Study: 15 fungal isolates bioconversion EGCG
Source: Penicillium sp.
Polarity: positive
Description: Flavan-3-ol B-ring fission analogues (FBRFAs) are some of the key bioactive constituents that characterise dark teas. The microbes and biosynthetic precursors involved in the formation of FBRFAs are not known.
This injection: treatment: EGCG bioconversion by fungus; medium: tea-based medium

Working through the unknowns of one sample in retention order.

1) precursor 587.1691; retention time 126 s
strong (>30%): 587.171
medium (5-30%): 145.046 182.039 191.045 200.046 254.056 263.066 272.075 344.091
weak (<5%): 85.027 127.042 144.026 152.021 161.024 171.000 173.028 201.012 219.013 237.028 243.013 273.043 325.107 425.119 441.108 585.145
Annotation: Mass differences fit C6H10O4 to 441.108, C6H10O5 to 425.119, C12H20O10 to 263.066.

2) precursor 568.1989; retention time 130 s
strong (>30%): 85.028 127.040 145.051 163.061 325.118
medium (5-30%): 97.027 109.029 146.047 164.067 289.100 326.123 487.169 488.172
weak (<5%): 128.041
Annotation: Formula candidates: C21H34N3O15+, score 0.10.

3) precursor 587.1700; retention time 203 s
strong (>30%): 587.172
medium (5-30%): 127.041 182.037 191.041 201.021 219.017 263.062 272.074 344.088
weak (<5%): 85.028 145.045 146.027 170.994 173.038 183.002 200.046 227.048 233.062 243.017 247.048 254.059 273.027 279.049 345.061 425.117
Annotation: Mass differences fit C6H10O5 to 425.117, C12H20O10 to 263.062.

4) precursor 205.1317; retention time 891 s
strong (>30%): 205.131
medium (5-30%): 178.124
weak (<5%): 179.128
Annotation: The ion is C10H18N2NaO+. Another ion of the same compound would help confirm this.

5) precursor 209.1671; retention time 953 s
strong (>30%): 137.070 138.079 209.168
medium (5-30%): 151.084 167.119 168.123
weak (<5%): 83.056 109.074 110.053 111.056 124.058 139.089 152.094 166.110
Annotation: Formula candidates: C12H21N2O+, score 0.30. Mass differences fit C3H6 to 167.119.

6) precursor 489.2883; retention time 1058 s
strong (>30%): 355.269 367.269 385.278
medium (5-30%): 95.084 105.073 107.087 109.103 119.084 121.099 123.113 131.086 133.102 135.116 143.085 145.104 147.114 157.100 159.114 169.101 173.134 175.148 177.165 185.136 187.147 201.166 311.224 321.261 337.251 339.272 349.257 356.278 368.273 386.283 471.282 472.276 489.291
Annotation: The ion is C28H41O7+.

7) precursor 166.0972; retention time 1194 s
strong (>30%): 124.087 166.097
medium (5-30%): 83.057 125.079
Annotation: Ion C8H12N3O+, likely [M+H]+ of C8H11N3O; structure open.
Peak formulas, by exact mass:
- 166.097 = precursor
- 124.087 = C6H10N3+ (C2H2O lost)

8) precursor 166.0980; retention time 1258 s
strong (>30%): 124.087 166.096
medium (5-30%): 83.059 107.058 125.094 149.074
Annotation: Ion C8H12N3O+, likely [M+H]+ of C8H11N3O; structure open.
Ranked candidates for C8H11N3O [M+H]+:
- 9% CC(=O)Nc1nc(N)ccc1C (in silico)
- 4% CC(=O)Nc1cc(C)cc(N)n1 (in silico)
- 4% CC(=O)Nc1ccc(C)c(N)n1 (in silico)
- 83% not listed
Peak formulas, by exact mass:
- 166.096 = precursor
- 124.087 = C6H10N3+ (C2H2O lost)
- 83.059 = C4H7N2+ (C4H5NO lost)

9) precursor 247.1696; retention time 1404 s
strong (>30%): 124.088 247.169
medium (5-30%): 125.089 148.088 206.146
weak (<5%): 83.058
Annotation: Ion formula probably C16H23O2+.
